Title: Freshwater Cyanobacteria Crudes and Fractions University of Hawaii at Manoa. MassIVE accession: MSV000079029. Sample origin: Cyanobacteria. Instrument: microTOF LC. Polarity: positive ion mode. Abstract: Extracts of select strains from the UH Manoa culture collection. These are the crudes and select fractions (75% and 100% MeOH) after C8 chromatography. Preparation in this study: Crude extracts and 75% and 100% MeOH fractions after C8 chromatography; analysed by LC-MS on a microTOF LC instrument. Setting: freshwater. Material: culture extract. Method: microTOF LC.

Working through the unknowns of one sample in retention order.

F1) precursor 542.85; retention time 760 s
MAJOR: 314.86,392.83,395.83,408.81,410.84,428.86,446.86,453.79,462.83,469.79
Likely inorganic or metal-containing ion. Estimated probability 0.65.

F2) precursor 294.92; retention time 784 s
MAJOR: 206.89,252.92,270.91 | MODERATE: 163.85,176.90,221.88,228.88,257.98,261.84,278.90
Likely inorganic or metal-containing ion. Estimated probability 0.65.

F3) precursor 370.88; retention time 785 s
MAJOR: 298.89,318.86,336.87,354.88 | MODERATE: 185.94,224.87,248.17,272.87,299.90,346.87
Likely inorganic or metal-containing ion. Estimated probability 0.65.

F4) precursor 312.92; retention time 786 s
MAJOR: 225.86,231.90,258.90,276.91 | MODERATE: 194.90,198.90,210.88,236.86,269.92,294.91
Likely inorganic or metal-containing ion. Estimated probability 0.65.
